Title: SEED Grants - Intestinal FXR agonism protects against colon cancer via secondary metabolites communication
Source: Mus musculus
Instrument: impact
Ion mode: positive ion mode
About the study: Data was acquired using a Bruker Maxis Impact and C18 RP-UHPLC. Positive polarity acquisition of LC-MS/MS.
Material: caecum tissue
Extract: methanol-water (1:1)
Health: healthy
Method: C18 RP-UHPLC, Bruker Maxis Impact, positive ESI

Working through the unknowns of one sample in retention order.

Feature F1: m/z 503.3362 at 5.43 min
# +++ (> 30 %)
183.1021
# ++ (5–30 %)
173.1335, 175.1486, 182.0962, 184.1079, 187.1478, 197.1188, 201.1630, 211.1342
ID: C30H47O6+; most likely C30H46O6 as [M+H]+. No structure assigned. This scan alone may not settle the call. Estimated probability 0.76.
Possible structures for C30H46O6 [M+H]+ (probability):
- ilexgeninA, CC1CCC2(C(=O)O)CCC3(C)C(=CCC4C5(C)CCC(O)C(C)(C(=O)O)C5CCC43C)C2C1(C)O: 0.16
- Medicagenic acid, CC1(C)CCC2(C(=O)O)CCC3(C)C(=CCC4C5(C)CC(O)C(O)C(C)(C(=O)O)C5CCC43C)C2C1: 0.04
- none of these: 0.80
Peaks:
- 173.1335 C13H17+
- 175.1486 C13H19+
- 183.1021 C10H15O3+
- 187.1478 C14H19+
- 201.1630 C15H21+
- 211.1342 C12H19O3+

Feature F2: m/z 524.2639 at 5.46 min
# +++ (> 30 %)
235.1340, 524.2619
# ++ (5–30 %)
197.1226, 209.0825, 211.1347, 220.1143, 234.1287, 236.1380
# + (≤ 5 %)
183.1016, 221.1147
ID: Best ion formula, uncertain: C30H38NO7+. This scan alone may not settle the call. Estimated probability 0.78.
Peaks:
- 183.1016 C10H15O3+
- 234.1287 C17H16N+
- 235.1340 C14H19O3+
- 524.2619 precursor

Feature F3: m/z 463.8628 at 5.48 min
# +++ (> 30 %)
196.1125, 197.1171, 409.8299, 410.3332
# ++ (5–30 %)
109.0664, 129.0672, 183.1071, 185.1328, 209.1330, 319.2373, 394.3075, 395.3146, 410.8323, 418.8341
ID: Precursor loses 3 H2O to 409.8299.

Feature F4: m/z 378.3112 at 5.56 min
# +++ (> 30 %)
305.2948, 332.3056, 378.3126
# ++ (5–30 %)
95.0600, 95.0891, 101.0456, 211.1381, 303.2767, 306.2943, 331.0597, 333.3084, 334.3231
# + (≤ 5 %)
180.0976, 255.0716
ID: C22H40N3O2+; most likely C22H39N3O2 as [M+H]+. No structure assigned. This scan alone may not settle the call. Estimated probability 0.90.
Possible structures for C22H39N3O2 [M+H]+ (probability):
- CCCCCCCCCCCCCCCC1NC(C(=O)O)Cc2[nH]cnc21 (in silico): 0.17
- none of these: 0.83
Peaks:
- 95.0600 C5H7N2+
- 305.2948 C20H37N2+ (C2H3NO2 lost)
- 332.3056 C21H38N3+ (CH2O2 lost)
- 334.3231 C21H40N3+ (CO2 lost)
- 378.3126 precursor

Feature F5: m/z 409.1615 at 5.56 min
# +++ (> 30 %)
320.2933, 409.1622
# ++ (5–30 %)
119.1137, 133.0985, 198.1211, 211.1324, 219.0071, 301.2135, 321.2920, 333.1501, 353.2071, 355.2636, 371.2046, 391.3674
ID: Best ion formula, uncertain: C22H26NaO6+.

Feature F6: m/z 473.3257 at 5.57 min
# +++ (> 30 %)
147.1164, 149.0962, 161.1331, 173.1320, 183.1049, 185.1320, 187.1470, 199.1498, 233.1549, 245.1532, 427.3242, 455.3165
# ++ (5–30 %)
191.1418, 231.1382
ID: C29H45O5+; most likely C29H44O5 as [M+H]+. No structure assigned. Estimated probability 0.72.
Peaks:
- 147.1164 C11H15+
- 149.0962 C10H13O+
- 161.1331 C12H17+
- 173.1320 C13H17+
- 185.1320 C14H17+
- 187.1470 C14H19+
- 191.1418 C13H19O+
- 231.1382 C15H19O2+
- 233.1549 C15H21O2+
- 245.1532 C16H21O2+
- 455.3165 C29H43O4+ (H2O lost)

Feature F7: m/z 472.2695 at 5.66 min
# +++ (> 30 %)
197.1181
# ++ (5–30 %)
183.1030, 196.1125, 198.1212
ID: Best ion formula, uncertain: C27H38NO6+. This scan alone may not settle the call. Estimated probability 0.77.
Possible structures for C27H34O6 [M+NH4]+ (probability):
- C=C1CCC2C(C)(CO)C(O)CCC2(C)C1CC=C1C(=O)OCC1OC(=O)c1ccccc1: 0.17
- none of these: 0.83
Peaks:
- 196.1125 C14H14N+
- 197.1181 C11H17O3+

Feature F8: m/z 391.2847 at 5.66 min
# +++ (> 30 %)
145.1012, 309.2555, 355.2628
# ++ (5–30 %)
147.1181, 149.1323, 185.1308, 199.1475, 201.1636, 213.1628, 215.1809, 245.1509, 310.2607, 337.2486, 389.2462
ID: Tentatively 12-Ketolithocholic acid, CC(CCC(=O)O)C1CCC2C3CCC4CC(O)CCC4(C)C3CC(=O)C12C (C24H38O4, [M+H]+). Estimated probability 0.54.
Possible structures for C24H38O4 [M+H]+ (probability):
- 12-Ketolithocholic acid, CC(CCC(=O)O)C1CCC2C3CCC4CC(O)CCC4(C)C3CC(=O)C12C: 0.54
- CC(CC(O)C(=O)O)C1CCC2C3CCC4CCCCC4(C)C3CC(=O)C12C: 0.05
- 7beta-Hydroxy-12-oxo-5beta-cholan-24-oic Acid, CC(CCC(=O)O)C1CCC2C3C(O)CC4CCCCC4(C)C3CC(=O)C12C: 0.04
- none of these: 0.37
Peaks:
- 145.1012 C11H13+
- 149.1323 C11H17+
- 199.1475 C15H19+
- 201.1636 C15H21+
- 213.1628 C16H21+
- 309.2555 C23H33+ (CH6O4 lost)
- 355.2628 C24H35O2+ (2 H2O lost)
